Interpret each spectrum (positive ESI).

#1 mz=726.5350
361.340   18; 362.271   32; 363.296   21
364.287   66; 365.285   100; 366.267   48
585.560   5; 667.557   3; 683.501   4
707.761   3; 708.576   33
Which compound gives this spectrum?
Composition C41H75NO7P+; not identified further. What was isolated is the M+2 isotope of that ion. Retention 20.3 min.

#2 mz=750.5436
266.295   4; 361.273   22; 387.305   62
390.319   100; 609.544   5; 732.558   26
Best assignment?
Composition C43H77NO7P+; not identified further. Retention 20.3 min.

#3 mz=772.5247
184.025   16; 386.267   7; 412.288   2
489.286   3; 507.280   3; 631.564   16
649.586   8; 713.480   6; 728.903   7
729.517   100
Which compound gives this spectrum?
Tentative composition C43H76NNaO7P+. This scan alone may not settle the call. Retention 20.4 min.

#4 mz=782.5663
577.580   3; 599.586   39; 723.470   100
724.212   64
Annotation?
Tentative composition C42H82NNaO8P+. This scan alone may not settle the call. Much of the strong signal is not assigned to this ion. Retention 20.5 min.

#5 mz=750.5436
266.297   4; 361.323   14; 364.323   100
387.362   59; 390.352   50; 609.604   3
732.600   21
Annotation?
Composition C43H77NO7P+; not identified further. Likely class: Glycerophospholipids. This scan alone may not settle the call. Retention 20.5 min.

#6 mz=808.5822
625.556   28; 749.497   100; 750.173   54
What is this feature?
Tentative composition C44H84NNaO8P+. This scan alone may not settle the call. Retention 20.7 min.

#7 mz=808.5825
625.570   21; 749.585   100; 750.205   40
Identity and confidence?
Likely the lipid PC 36:2 (C44H84NO8P, [M+Na]+). This scan alone may not settle the call. Retention 20.9 min.

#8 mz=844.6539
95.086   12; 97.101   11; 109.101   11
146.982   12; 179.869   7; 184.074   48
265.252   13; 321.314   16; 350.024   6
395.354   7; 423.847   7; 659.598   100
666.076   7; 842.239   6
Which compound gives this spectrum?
Fragments with one fitting formula: 109.101 C8H13+, 97.101 C7H13+, 95.086 C7H11+. Retention 20.9 min.

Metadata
Organism or sample type: Homo sapiens
Instrument: LTQ Orbitrap Velos
Preparation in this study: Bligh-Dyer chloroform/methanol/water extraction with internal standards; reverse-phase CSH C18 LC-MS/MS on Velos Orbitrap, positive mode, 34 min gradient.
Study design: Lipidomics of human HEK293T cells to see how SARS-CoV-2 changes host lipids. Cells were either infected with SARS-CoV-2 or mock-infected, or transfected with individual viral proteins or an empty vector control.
This injection: strain: HEK293T; material: cells; treatment: viral protein ORF3a plasmid; time: 48 h
Title: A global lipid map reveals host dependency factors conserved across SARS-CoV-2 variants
